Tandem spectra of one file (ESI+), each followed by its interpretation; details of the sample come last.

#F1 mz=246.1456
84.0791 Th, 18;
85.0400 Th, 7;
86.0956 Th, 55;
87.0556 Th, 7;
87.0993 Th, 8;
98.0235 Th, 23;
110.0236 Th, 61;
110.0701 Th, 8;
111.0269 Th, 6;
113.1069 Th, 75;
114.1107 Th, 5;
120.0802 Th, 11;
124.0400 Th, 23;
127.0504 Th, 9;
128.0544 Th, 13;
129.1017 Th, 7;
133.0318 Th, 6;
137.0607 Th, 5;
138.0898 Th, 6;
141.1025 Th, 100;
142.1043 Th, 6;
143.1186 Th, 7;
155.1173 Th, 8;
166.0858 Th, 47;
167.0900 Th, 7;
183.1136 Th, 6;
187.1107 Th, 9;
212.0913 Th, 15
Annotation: [M+H]+ of C10H19N3O4; a weak lead is Asn-Leu, CC(C)CC(NC(=O)C(N)CC(N)=O)C(=O)O or something close to it. Class: Carboxylic acids and derivatives. (p = 0.63). It comes off at 1.6 min.
Fragment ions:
  85.0400 = C3H5N2O+
  86.0956 = C5H12N+
  87.0556 = C3H7N2O+
  98.0235 = C4H4NO2+
  110.0236 = C5H4NO2+
  110.0701 = C5H8N3+
  113.1069 = C6H13N2+
  124.0400 = C6H6NO2+
  127.0504 = C5H7N2O2+
  141.1025 = C7H13N2O+
  143.1186 = C7H15N2O+
  155.1173 = C8H15N2O+ loss of C2H5NO3
  166.0858 = C9H12NO2+ loss of CH8N2O2
  183.1136 = C9H15N2O2+ loss of CH5NO2
Chance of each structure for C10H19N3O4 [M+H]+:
  Asn-Leu, CC(C)CC(NC(=O)C(N)CC(N)=O)C(=O)O (0.63)
  Asparaginyl-Isoleucine, CCC(C)C(NC(=O)C(N)CC(N)=O)C(=O)O (0.04)
  other (0.33)

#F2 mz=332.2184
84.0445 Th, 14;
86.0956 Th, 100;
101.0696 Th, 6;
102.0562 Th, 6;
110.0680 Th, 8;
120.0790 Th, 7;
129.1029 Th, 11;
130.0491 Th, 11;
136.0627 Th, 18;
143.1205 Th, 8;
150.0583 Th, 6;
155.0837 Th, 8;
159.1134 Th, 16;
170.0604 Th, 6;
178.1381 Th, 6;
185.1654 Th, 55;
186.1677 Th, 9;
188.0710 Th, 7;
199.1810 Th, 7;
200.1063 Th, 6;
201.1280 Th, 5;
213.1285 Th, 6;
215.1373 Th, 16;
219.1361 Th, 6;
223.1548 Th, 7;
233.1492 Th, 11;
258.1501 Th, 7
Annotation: C15H30N3O5+; most likely C15H29N3O5 as [M+H]+. No structure assigned. (p = 0.73). It comes off at 2.9 min.
Fragment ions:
  84.0445 = C4H6NO+
  86.0956 = C5H12N+
  130.0491 = C5H8NO3+
  136.0627 = C7H8N2O+•
  159.1134 = C7H15N2O2+
  170.0604 = C11H8NO+
  185.1654 = C10H21N2O+
  199.1810 = C11H23N2O+
  200.1063 = C13H14NO+
  201.1280 = C14H17O+
  223.1548 = C10H23O5+
  233.1492 = C10H21N2O4+ loss of C5H9NO
Chance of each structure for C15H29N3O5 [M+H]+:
  Leu-Val-Thr, CC(C)CC(N)C(=O)NC(C(=O)NC(C(=O)O)C(C)O)C(C)C (0.10)
  Leu-Ile-Ser, CCC(C)C(NC(=O)C(N)CC(C)C)C(=O)NC(CO)C(=O)O (0.08)
  Ile-Leu-Ser, CCC(C)C(N)C(=O)NC(CC(C)C)C(=O)NC(CO)C(=O)O (0.05)
  Val-Ile-Thr, CCC(C)C(NC(=O)C(N)C(C)C)C(=O)NC(C(=O)O)C(C)O (0.05)
  other (0.72)

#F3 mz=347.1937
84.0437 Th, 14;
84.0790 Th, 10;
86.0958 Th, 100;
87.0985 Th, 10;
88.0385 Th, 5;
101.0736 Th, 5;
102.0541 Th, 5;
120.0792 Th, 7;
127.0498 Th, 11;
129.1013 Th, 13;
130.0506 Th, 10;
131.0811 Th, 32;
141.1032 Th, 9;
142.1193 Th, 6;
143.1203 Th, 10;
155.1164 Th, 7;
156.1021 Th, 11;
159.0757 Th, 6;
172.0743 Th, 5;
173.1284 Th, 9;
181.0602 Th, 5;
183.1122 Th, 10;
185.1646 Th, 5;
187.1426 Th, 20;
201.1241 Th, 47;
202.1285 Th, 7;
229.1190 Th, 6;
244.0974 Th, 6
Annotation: C14H27N4O6+; most likely C14H26N4O6 as [M+H]+. No structure assigned. (p = 0.88). It comes off at 2.0 min.
Fragment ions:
  84.0437 = C4H6NO+
  86.0958 = C5H12N+
  88.0385 = C3H6NO2+
  102.0541 = C4H8NO2+
  127.0498 = C5H7N2O2+
  131.0811 = C5H11N2O2+
  156.1021 = C8H14NO2+
  159.0757 = C6H11N2O3+
  173.1284 = C8H17N2O2+
  181.0602 = C8H9N2O3+
  183.1122 = C9H15N2O2+
  185.1646 = C10H21N2O+
  201.1241 = C9H17N2O3+
  229.1190 = C10H17N2O4+

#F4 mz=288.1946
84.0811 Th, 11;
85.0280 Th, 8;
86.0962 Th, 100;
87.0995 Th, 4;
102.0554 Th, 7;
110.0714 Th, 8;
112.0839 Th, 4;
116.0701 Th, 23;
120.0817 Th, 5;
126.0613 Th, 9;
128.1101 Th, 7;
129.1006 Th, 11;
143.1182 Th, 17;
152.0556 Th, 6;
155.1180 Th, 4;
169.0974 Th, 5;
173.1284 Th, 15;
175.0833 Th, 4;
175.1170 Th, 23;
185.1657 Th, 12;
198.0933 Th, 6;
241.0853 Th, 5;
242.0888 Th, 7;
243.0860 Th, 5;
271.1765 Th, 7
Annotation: Ranked ion formulas (unconfirmed): C18H26NO2+, score 0.12. Fragments with one fitting formula: 116.0701 C5H10NO2+, 102.0554 C4H8NO2+, 86.0962 C5H12N+, 85.0280 C4H5O2+, 84.0811 C5H10N+. It comes off at 1.6 min.

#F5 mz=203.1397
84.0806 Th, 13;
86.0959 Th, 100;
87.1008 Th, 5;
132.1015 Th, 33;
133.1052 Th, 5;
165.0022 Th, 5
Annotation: [M+H]+ of C9H18N2O3; a weak lead is Ala-Leu, CC(C)CC(NC(=O)C(C)N)C(=O)O or something close to it. Class: Carboxylic acids and derivatives. (p = 0.53). It comes off at 1.7 min.
Fragment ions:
  84.0806 = C5H10N+
  86.0959 = C5H12N+
  132.1015 = C6H14NO2+ loss of C3H5NO
Chance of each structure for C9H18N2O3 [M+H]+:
  Ala-Leu, CC(C)CC(NC(=O)C(C)N)C(=O)O (0.53)
  Ala-Ile, CCC(C)C(NC(=O)C(C)N)C(=O)O (0.10)
  other (0.37)

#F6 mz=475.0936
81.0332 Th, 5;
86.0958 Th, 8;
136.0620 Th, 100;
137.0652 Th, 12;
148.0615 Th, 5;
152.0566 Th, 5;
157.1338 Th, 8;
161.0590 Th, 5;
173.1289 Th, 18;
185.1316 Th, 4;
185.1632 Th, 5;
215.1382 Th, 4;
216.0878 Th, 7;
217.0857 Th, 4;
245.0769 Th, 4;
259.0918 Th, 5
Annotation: Fragments with one fitting formula: 157.1338 C8H17N2O+, 86.0958 C5H12N+. It comes off at 2.8 min.

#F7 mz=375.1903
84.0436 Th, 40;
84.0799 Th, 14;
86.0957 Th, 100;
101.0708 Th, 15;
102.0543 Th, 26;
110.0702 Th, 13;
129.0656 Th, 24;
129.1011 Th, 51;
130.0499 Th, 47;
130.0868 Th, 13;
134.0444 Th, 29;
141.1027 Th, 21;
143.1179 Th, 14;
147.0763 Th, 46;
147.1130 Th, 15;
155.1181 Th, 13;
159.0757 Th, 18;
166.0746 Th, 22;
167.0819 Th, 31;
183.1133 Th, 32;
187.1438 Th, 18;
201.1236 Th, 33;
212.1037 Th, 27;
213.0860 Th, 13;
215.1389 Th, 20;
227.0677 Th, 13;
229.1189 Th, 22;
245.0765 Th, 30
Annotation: C15H27N4O7+; most likely C15H26N4O7 as [M+H]+. No structure assigned. (p = 0.86). It comes off at 1.3 min.
Fragment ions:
  84.0436 = C4H6NO+
  84.0799 = C5H10N+
  86.0957 = C5H12N+
  101.0708 = C4H9N2O+
  102.0543 = C4H8NO2+
  110.0702 = C5H8N3+
  129.0656 = C5H9N2O2+
  130.0499 = C5H8NO3+
  130.0868 = C6H12NO2+
  134.0444 = C4H8NO4+
  141.1027 = C7H13N2O+
  143.1179 = C7H15N2O+
  147.0763 = C5H11N2O3+
  147.1130 = C6H15N2O2+
  155.1181 = C8H15N2O+
  159.0757 = C6H11N2O3+
  167.0819 = C8H11N2O2+
  183.1133 = C9H15N2O2+
  187.1438 = C9H19N2O2+
  201.1236 = C9H17N2O3+
  213.0860 = C9H13N2O4+
  215.1389 = C10H19N2O3+
  227.0677 = C12H9N3O2+•
  229.1189 = C10H17N2O4+
  245.0765 = C9H13N2O6+

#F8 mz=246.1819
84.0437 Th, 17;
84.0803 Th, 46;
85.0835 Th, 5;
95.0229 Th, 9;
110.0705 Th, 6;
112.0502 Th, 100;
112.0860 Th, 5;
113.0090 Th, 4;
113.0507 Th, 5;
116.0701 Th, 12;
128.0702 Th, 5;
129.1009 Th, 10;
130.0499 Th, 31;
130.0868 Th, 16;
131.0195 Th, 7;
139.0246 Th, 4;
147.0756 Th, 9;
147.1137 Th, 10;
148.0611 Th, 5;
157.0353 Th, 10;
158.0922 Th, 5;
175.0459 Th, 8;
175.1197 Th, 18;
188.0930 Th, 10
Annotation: Fragments with one fitting formula: 147.0756 C5H11N2O3+, 130.0868 C6H12NO2+, 130.0499 C5H8NO3+, 116.0701 C5H10NO2+, 112.0860 C5H10N3+, 84.0803 C5H10N+, 84.0437 C4H6NO+. It comes off at 0.8 min.

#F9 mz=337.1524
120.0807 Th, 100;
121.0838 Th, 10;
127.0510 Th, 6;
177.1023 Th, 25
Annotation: C15H21N4O5+; most likely C15H20N4O5 as [M+H]+. No structure assigned. This scan alone may not settle the call. (p = 0.92). It comes off at 2.6 min.
Fragment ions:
  177.1023 = C10H13N2O+

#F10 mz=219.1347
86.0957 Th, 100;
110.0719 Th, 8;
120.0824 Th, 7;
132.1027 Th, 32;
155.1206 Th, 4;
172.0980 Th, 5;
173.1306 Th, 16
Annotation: Ion formula probably C9H19N2O4+. This spectrum alone may not be enough to confirm it. (p = 0.70). It comes off at 1.5 min.
Fragment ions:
  86.0957 = C5H12N+
Chance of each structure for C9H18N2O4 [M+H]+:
  Serylleucine, CC(C)CC(NC(=O)C(N)CO)C(=O)O (0.45)
  Ser-Ile, CCC(C)C(NC(=O)C(N)CO)C(=O)O (0.03)
  other (0.52)

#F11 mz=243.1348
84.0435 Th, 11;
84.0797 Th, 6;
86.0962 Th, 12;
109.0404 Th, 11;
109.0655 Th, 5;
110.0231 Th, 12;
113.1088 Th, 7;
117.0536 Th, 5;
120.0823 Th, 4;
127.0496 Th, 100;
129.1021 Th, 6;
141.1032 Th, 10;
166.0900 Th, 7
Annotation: Ion formula probably C11H19N2O4+. (p = 0.66). It comes off at 1.8 min.
Fragment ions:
  84.0435 = C4H6NO+
  84.0797 = C5H10N+
  86.0962 = C5H12N+
  109.0404 = C5H5N2O+
  109.0655 = C7H9O+
  110.0231 = C5H4NO2+
  117.0536 = C5H9O3+
  127.0496 = C5H7N2O2+

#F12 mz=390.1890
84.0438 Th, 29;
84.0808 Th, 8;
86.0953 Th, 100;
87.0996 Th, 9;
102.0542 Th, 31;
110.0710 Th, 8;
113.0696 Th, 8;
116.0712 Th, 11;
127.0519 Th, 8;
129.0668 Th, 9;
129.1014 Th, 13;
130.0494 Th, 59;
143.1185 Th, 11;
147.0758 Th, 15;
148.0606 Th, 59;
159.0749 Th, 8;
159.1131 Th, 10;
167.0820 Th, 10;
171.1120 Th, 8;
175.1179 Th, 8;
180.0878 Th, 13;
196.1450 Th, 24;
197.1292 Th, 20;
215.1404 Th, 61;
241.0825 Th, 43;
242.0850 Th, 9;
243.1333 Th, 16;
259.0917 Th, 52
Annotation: [M+H]+ of C16H27N3O8; a weak lead is Leu-Glu-Glu, CC(C)CC(N)C(=O)NC(CCC(=O)O)C(=O)NC(CCC(=O)O)C(=O)O or something close to it. (p = 0.52). It comes off at 1.7 min.
Fragment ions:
  84.0438 = C4H6NO+
  84.0808 = C5H10N+
  86.0953 = C5H12N+
  102.0542 = C4H8NO2+
  110.0710 = C5H8N3+
  116.0712 = C5H10NO2+
  130.0494 = C5H8NO3+
  143.1185 = C7H15N2O+
  147.0758 = C5H11N2O3+
  148.0606 = C5H10NO4+
  159.1131 = C7H15N2O2+
  167.0820 = C8H11N2O2+
  171.1120 = C8H15N2O2+
  196.1450 = C10H18N3O+
  197.1292 = C10H17N2O2+
  215.1404 = C13H17N3+•
  241.0825 = C10H13N2O5+
  243.1333 = C11H19N2O4+
  259.0917 = C10H15N2O6+
Chance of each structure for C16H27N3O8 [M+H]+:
  Leu-Glu-Glu, CC(C)CC(N)C(=O)NC(CCC(=O)O)C(=O)NC(CCC(=O)O)C(=O)O (0.40)
  Ile-Glu-Glu, CCC(C)C(N)C(=O)NC(CCC(=O)O)C(=O)NC(CCC(=O)O)C(=O)O (0.06)
  other (0.54)

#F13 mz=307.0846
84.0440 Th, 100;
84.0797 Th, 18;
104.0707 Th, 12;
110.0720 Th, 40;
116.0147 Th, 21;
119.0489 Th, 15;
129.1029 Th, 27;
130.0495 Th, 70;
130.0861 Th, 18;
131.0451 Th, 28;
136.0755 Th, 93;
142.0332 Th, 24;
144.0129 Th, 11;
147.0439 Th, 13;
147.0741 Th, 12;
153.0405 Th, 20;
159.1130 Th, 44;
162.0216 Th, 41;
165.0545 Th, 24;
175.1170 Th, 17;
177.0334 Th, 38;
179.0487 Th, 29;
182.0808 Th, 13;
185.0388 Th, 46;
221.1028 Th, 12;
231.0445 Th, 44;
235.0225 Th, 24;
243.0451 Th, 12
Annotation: Fragments with one fitting formula: 104.0707 C4H10NO2+, 84.0797 C5H10N+, 84.0440 C4H6NO+. It comes off at 0.8 min.

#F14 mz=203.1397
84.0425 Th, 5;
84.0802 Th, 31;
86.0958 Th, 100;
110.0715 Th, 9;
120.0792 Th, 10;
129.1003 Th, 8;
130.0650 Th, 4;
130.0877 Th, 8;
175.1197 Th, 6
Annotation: C9H19N2O3+; most likely C9H18N2O3 as [M+H]+. No structure assigned. Class: Carboxylic acids and derivatives. (p = 0.82). It comes off at 1.0 min.
Fragment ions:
  84.0802 = C5H10N+
  86.0958 = C5H12N+

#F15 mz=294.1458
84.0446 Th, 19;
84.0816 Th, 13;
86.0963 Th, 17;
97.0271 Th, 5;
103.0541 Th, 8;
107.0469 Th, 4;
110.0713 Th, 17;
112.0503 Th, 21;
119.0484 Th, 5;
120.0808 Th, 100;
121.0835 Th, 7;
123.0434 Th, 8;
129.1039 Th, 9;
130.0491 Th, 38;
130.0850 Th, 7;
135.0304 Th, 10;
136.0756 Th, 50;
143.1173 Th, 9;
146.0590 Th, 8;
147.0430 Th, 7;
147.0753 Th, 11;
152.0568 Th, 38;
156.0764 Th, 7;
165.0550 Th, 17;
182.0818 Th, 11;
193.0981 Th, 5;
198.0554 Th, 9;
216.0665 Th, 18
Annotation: [M+H]+ of C14H19N3O4; probably Phe-Gln, NC(=O)CCC(NC(=O)C(N)Cc1ccccc1)C(=O)O or a near isomer. Class: Carboxylic acids and derivatives. (p = 0.80). It comes off at 1.3 min.
Fragment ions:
  84.0446 = C4H6NO+
  84.0816 = C5H10N+
  86.0963 = C5H12N+
  103.0541 = C8H7+
  110.0713 = C5H8N3+
  112.0503 = C4H6N3O+
  119.0484 = C8H7O+
  123.0434 = C7H7O2+
  130.0491 = C5H8NO3+
  130.0850 = C6H12NO2+
  136.0756 = C8H10NO+
  143.1173 = C7H15N2O+
  146.0590 = C9H8NO+
  147.0430 = C9H7O2+
  147.0753 = C5H11N2O3+
  152.0568 = C7H8N2O2+•
  156.0764 = C6H10N3O2+
  165.0550 = C9H9O3+
  182.0818 = C9H12NO3+
  198.0554 = C12H8NO2+ loss of C2H12N2O2
  216.0665 = C12H10NO3+ loss of C2H10N2O
Chance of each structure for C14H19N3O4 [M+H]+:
  Phe-Gln, NC(=O)CCC(NC(=O)C(N)Cc1ccccc1)C(=O)O (0.80)
  other (0.20)

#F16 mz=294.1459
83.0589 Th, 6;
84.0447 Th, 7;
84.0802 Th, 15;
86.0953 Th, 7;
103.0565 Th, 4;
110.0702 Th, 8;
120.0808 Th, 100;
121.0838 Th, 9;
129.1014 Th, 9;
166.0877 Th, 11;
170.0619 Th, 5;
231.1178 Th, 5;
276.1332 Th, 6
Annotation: [M+H]+ of C14H19N3O4; probably Gln-Phe, NC(=O)CCC(N)C(=O)NC(Cc1ccccc1)C(=O)O or a near isomer. Class: Carboxylic acids and derivatives. (p = 0.72). It comes off at 2.7 min.
Fragment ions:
  84.0447 = C4H6NO+
  84.0802 = C5H10N+
  86.0953 = C5H12N+
  110.0702 = C5H8N3+
  276.1332 = C14H18N3O3+ loss of H2O
Chance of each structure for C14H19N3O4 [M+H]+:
  Gln-Phe, NC(=O)CCC(N)C(=O)NC(Cc1ccccc1)C(=O)O (0.72)
  other (0.28)

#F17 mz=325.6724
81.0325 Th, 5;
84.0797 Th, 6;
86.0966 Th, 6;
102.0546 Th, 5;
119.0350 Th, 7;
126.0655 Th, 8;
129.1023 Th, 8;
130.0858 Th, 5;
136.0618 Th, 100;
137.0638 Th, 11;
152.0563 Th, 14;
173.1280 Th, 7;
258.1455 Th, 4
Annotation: Fragments with one fitting formula: 86.0966 C5H12N+, 84.0797 C5H10N+. It comes off at 1.1 min.

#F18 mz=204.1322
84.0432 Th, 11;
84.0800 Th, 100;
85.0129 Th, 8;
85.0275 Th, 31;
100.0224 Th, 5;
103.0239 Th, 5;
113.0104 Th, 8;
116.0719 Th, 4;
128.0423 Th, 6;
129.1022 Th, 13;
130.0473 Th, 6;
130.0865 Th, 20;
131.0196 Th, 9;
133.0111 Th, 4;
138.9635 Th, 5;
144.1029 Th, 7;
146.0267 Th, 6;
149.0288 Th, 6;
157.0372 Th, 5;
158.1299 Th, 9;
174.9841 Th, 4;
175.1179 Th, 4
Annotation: Fragments with one fitting formula: 85.0275 C4H5O2+, 84.0800 C5H10N+. It comes off at 0.7 min.

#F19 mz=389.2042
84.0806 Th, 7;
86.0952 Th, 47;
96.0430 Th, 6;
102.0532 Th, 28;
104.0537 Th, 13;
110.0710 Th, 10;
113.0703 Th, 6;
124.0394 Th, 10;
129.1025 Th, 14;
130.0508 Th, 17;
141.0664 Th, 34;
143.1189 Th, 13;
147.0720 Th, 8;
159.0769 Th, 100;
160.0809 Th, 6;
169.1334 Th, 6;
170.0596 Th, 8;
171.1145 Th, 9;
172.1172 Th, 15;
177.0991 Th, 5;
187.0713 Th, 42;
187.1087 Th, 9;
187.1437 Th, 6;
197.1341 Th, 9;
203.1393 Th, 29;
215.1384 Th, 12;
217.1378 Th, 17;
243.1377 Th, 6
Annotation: Ion formula probably C16H29N4O7+. (p = 0.80). It comes off at 2.7 min.
Fragment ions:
  84.0806 = C5H10N+
  110.0710 = C5H8N3+
  113.0703 = C5H9N2O+
  124.0394 = C6H6NO2+
  141.0664 = C6H9N2O2+
  159.0769 = C6H11N2O3+
  169.1334 = C9H17N2O+
  170.0596 = C11H8NO+
  187.0713 = C7H11N2O4+
  187.1437 = C9H19N2O2+
  203.1393 = C9H19N2O3+
  215.1384 = C10H19N2O3+

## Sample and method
Organism or sample type: Kyphosus hawaiiensis
Mass spectrometer: maXis
Study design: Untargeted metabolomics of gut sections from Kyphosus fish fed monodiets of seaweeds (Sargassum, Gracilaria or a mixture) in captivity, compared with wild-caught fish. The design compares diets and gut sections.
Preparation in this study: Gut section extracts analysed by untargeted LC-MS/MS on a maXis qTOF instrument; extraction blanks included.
This injection: setting: wild-caught; treatment: wild diet; material: pyloric caeca
Project: Kyphosid gut samples from Kona monodiet trials Feb 2020
Accession: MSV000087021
